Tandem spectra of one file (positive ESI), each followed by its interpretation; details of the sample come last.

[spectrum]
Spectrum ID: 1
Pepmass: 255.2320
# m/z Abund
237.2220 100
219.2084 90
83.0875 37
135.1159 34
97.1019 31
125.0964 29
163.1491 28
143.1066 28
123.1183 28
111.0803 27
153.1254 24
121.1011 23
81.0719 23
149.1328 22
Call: Composition C16H31O2+; not identified further. A better scan would help confirm this. It comes off at 349 s.

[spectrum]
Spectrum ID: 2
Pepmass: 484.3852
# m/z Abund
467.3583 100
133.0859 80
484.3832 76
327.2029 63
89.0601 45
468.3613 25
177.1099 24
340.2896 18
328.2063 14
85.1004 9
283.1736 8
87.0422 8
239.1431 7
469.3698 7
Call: Ion formula probably C24H54NO8+. A better scan would help confirm this. It comes off at 353 s.
Candidates for C24H50O8 [M+NH4]+, with the chance of each: CCCCCCCCCCOCCOCCOCCOCCOCCOCCOCCO: 24%; not listed: 76%
Peak formulas, by exact mass: 85.1004 C6H13+; 89.0601 C4H9O2+; 133.0859 C6H13O3+; 467.3583 C24H51O8+; 484.3832 C24H54NO8+ precursor

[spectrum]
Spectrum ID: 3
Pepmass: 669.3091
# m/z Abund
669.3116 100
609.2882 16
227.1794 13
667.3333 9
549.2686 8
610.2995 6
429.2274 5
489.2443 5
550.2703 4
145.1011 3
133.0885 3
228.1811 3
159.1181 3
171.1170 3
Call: Ion formula probably C31H50NaO14+. It comes off at 347 s.
Peak formulas, by exact mass: 145.1011 C11H13+; 171.1170 C13H15+; 227.1794 C17H23+; 609.2882 C29H46NaO12+; 610.2995 C31H46O12+•; 669.3116 C31H50NaO14+ precursor

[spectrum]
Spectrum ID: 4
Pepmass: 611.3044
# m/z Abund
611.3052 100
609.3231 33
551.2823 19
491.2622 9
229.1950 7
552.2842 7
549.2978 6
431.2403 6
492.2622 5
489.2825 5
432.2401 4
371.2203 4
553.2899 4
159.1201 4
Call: Ion formula probably C29H48NaO12+. A better scan would help confirm this. It comes off at 356 s.

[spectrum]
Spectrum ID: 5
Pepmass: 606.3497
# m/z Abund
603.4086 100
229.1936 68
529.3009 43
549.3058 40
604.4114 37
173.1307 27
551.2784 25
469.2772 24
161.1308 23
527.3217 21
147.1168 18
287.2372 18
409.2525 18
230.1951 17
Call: Ion formula probably C29H52NO12+. A better scan would help confirm this. Much of the strong signal is not assigned to this ion. It comes off at 356 s.

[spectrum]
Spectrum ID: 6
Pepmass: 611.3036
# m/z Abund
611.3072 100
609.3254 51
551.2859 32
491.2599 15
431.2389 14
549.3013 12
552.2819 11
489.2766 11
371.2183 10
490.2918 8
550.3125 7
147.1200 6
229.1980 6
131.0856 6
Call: Ion formula probably C29H48NaO12+. A better scan would help confirm this. It comes off at 356 s.

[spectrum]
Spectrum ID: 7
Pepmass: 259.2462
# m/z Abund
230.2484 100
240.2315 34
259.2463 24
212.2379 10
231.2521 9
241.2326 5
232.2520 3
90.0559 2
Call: Ion formula probably C15H32NO2+. The selected precursor is its M+1 isotope peak. It comes off at 356 s.

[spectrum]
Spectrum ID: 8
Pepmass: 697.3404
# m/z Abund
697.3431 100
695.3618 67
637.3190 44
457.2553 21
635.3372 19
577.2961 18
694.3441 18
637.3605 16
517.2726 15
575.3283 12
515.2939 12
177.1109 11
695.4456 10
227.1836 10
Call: Ion formula probably C33H54NaO14+. A better scan would help confirm this. It comes off at 356 s.

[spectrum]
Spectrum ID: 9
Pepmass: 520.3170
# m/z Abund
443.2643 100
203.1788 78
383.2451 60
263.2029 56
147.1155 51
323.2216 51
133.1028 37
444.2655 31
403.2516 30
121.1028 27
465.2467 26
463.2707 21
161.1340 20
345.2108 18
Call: No confident formula. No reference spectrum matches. It comes off at 350 s.

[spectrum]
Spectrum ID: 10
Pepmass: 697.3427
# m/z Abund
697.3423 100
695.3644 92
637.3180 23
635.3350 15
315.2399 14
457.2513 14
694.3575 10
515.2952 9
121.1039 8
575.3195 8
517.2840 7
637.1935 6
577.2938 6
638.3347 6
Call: Ion formula probably C33H54NaO14+. A better scan would help confirm this. It comes off at 357 s.

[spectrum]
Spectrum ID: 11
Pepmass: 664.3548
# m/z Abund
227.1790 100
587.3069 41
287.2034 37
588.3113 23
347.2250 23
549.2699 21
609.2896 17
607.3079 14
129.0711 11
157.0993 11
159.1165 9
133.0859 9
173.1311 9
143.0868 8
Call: Ion formula probably C31H54NO14+. Another ion of the same compound would help confirm this. It comes off at 346 s.
Peak formulas, by exact mass: 133.0859 C6H13O3+; 159.1165 C12H15+; 227.1790 C17H23+; 347.2250 C24H29NO+•; 549.2699 C29H41O10+; 587.3069 C29H47O12+

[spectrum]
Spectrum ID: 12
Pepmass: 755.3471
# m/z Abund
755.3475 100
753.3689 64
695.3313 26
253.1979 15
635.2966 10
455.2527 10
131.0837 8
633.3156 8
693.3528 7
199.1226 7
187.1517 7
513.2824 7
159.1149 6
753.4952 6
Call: Ion formula probably C35H56NaO16+. Another ion of the same compound would help confirm this. It comes off at 346 s.

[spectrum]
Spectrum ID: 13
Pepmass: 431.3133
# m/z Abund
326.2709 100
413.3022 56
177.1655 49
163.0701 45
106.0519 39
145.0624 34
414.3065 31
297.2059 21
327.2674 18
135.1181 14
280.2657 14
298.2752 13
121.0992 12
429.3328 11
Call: Ion formula probably C22H43N2O6+. A better scan would help confirm this. It comes off at 356 s.

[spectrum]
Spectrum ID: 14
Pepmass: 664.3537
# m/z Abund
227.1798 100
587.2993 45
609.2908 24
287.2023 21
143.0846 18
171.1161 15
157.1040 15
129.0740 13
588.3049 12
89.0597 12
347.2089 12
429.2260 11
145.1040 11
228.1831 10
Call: Ion formula probably C31H54NO14+. Another ion of the same compound would help confirm this. It comes off at 345 s.

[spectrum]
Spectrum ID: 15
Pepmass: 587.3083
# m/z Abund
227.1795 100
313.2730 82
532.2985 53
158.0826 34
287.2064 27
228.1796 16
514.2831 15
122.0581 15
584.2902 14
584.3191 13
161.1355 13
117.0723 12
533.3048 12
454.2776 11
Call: Ion formula probably C29H47O12+. A better scan would help confirm this. It comes off at 346 s.

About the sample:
Sample origin: Homo sapiens
MS platform: maXis
Study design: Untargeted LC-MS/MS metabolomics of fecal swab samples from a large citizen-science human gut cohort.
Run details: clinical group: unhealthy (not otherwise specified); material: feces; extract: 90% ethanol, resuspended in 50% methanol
Project: AmericanGut3K dataset
